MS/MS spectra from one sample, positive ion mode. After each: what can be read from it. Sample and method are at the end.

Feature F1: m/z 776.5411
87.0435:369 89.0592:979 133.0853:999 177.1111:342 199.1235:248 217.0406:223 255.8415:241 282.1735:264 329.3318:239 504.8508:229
No annotation. Eluted at 2.1 min. CE 35.

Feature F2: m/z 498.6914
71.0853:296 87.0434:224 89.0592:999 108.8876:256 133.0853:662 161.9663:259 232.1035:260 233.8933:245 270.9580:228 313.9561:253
Unknown. Eluted at 2.1 min. CE 35.

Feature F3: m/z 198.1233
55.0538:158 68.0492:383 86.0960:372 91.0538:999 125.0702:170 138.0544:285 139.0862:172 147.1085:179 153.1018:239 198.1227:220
Ion formula probably C9H16N3O2+. Confidence 0.63. Eluted at 2.9 min. CE 35.
Peak formulas, by exact mass: 198.1227 C9H16N3O2+ (precursor); 153.1018 C8H13N2O+; 139.0862 C7H11N2O+; 138.0544 C7H8NO2+; 125.0702 C6H9N2O+; 91.0538 C7H7+; 86.0960 C5H12N+; 68.0492 C4H6N+; 55.0538 C4H7+

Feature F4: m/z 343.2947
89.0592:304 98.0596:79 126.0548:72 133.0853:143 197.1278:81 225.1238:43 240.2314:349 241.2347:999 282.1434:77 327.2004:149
The ion is C19H39N2O3+. A better scan would help confirm this. Some main peaks are unassigned, so the spectrum may be mixed. Eluted at 3.3 min. CE 35.

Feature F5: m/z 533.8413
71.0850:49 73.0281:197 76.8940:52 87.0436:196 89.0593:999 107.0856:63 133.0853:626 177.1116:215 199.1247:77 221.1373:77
Unknown. The spectrum may be mixed. Eluted at 2.8 min. CE 35.

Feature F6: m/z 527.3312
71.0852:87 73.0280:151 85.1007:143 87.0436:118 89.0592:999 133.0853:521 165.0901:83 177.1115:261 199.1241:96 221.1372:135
Tentative formulas, best first: C27H47N2O8+ (71% of fragment height). The spectrum may be mixed. Eluted at 2.2 min. CE 35.

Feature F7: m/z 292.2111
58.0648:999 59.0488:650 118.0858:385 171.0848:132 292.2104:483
Ion formula probably C14H30NO5+. Confidence 0.87. Eluted at 3.2 min. CE 35.
Peak formulas, by exact mass: 292.2104 C14H30NO5+ (precursor); 118.0858 C5H12NO2+; 59.0488 C3H7O+; 58.0648 C3H8N+

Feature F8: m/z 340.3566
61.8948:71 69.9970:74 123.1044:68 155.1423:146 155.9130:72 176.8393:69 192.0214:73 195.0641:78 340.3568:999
The ion is C22H46NO+. A better scan would help confirm this. Eluted at 2.2 min. CE 35.

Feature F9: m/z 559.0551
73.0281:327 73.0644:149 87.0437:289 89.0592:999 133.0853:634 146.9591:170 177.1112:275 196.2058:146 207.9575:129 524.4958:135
No confident match or formula. The spectrum may be mixed. Eluted at 2.2 min. CE 35.

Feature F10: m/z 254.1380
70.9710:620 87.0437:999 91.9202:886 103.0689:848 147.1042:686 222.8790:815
Ion formula probably C13H20NO4+. Some main peaks are unassigned, so the spectrum may be mixed. Eluted at 2.3 min. CE 35.

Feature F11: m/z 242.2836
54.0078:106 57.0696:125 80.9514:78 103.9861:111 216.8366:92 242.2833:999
The ion is C16H36N+. Eluted at 2.3 min. CE 35.

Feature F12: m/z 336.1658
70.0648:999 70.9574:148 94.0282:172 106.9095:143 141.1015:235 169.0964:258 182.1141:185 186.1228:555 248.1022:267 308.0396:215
C15H22N5O4+; most likely C15H21N5O4 as [M+H]+. No structure assigned. Likely class: Carboxylic acids and derivatives. Confidence 0.87. Eluted at 3.3 min. CE 35.
Structure candidates for C15H21N5O4 [M+H]+, most likely first: CC(NC(=O)C1CCCN1C(=O)CNC(=O)c1ccc[nH]1)C(N)=O (in silico), p=0.17; something else, p=0.83
Peak formulas, by exact mass: 248.1022 C12H14N3O3+; 186.1228 C8H16N3O2+; 169.0964 C8H13N2O2+; 141.1015 C7H13N2O+; 94.0282 C5H4NO+; 70.0648 C4H8N+

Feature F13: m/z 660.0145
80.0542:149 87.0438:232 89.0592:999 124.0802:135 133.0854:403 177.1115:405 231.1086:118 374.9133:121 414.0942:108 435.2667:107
No confident match or formula. Eluted at 2.0 min. CE 35.

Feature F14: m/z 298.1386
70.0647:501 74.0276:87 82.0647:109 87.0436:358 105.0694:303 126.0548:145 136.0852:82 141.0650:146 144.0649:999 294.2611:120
Tentative formulas, best first: C13H20N3O5+ (74% of fragment height). The first would be C13H19N3O5 as [M+H]+. Under C13H20N3O5+: assigned ions: 144.0649 C6H10NO3+, 141.0650 C6H9N2O2+, 126.0548 C6H8NO2+, 105.0694 C8H9+, 87.0436 C4H7O2+, 82.0647 C5H8N+, 70.0647 C4H8N+. Eluted at 2.8 min. CE 35.

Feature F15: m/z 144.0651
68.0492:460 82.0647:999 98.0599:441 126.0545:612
C6H10NO3+; most likely C6H9NO3 as [M+H]+. No structure assigned. Confidence 0.83. Eluted at 3.2 min. CE 35.
Structure candidates for C6H9NO3 [M+H]+, most likely first: 2-hydroxy-2-azabicyclo[3.1.0]hexane-1-carboxylic acid, O=C(O)C12CC1CCN2O, p=0.08; 4-(2-hydroxyethyl)-3-methyl-4H-1,2-oxazol-5-one, CC1=NOC(=O)C1CCO, p=0.03; something else, p=0.89
Peak formulas, by exact mass: 126.0545 C6H8NO2+; 98.0599 C5H8NO+; 82.0647 C5H8N+; 68.0492 C4H6N+

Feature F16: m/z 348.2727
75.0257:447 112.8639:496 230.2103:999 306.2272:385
Ion formula probably C18H38NO5+. A better scan would help confirm this. Eluted at 2.2 min. CE 35.

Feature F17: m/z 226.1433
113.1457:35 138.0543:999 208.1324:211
C12H20NO3+; most likely C12H19NO3 as [M+H]+. No structure assigned. Confidence 0.72. Eluted at 2.4 min. CE 35.
Peak formulas, by exact mass: 208.1324 C12H18NO2+; 138.0543 C7H8NO2+

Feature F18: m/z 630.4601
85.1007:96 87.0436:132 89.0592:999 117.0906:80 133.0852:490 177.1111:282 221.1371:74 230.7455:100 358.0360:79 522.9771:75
No annotation. Eluted at 2.0 min. CE 35.

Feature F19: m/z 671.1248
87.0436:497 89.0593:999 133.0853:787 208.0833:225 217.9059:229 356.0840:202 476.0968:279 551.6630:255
Unknown. The spectrum may be mixed. Eluted at 2.5 min. CE 35.

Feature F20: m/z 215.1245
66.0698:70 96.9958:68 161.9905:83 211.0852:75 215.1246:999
The ion is C9H20NaO4+. Another ion of the same compound would help confirm this. Eluted at 2.2 min. CE 35.

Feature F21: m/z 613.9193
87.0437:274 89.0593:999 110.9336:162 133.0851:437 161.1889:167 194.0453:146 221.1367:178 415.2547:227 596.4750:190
Not annotated. The spectrum may be mixed. Eluted at 2.5 min. CE 35.

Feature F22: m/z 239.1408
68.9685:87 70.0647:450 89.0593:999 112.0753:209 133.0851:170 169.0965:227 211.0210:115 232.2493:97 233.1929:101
Not annotated. The spectrum may be mixed. Eluted at 2.7 min. CE 35.

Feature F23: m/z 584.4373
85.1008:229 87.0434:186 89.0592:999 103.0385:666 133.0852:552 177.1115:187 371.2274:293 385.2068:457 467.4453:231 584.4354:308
C29H62NO10+; most likely C29H58O10 as [M+NH4]+. No structure assigned. A better scan would help confirm this. Confidence 0.71. Eluted at 2.1 min. CE 35.
Structure candidates for C29H58O10 [M+NH4]+, most likely first: CCCCCCCCCCCCCOCCOCCOCCOCCOCCOCCOCCOCC(=O)O, p=0.31; something else, p=0.69
Peak formulas, by exact mass: 584.4354 C29H62NO10+ (precursor); 177.1115 C8H17O4+; 133.0852 C6H13O3+; 103.0385 C4H7O3+; 89.0592 C4H9O2+; 87.0434 C4H7O2+; 85.1008 C6H13+

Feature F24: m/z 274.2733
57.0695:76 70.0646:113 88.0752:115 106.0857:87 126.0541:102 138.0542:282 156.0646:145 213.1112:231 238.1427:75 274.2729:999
The ion is C16H36NO2+. The spectrum may be mixed. Eluted at 2.7 min. CE 35.

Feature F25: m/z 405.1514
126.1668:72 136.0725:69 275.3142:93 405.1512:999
Ion formula probably C16H30KO9+. Another ion of the same compound would help confirm this. Eluted at 2.2 min. CE 35.

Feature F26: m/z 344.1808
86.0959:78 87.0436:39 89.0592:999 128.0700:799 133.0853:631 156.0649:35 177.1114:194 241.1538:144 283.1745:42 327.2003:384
Ion formula probably C15H26N3O6+. Confidence 0.51. The spectrum may be mixed. Eluted at 2.6 min. CE 35.
Peak formulas, by exact mass: 241.1538 C12H21N2O3+; 177.1114 C8H17O4+; 133.0853 C6H13O3+; 128.0700 C6H10NO2+; 89.0592 C4H9O2+; 86.0959 C5H12N+

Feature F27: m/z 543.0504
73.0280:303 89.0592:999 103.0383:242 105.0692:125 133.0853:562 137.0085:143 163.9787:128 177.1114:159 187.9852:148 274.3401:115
No annotation. Eluted at 2.2 min. CE 35.

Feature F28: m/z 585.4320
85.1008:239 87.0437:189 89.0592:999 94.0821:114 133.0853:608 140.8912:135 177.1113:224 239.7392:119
Tentative formulas, best first: C31H62NaO8+ (75% of fragment height). The first would be C31H62O8 as [M+Na]+. Under C31H62NaO8+: assigned ions: 87.0437 C4H7O2+, 85.1008 C6H13+. The spectrum may be mixed. Eluted at 2.0 min. CE 35.

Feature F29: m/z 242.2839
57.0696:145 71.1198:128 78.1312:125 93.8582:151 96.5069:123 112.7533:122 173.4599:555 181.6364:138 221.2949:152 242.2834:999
The ion is C16H36N+. A better scan would help confirm this. Some main peaks are unassigned, so the spectrum may be mixed. Eluted at 2.2 min. CE 35.

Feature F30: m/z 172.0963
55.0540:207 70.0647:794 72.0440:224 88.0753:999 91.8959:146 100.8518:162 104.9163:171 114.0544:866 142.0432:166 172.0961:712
C8H14NO3+; most likely C8H13NO3 as [M+H]+. No structure assigned. Confidence 0.85. Eluted at 2.7 min. CE 35.
Peak formulas, by exact mass: 172.0961 C8H14NO3+ (precursor); 114.0544 C5H8NO2+; 88.0753 C4H10NO+; 72.0440 C3H6NO+; 70.0647 C4H8N+; 55.0540 C4H7+

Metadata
Organism: Homo sapiens
Acquired on: Obitrap ID-X Tribrid
Study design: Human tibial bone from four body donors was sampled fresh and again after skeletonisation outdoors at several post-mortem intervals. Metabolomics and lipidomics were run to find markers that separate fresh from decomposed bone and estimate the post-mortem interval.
Decomposition stage: Skeletonised
Material: tibial bone
Time: 834 days post-mortem
Method: HILIC, positive ESI, metabolomics
Clinical group: deceased body donor
Study: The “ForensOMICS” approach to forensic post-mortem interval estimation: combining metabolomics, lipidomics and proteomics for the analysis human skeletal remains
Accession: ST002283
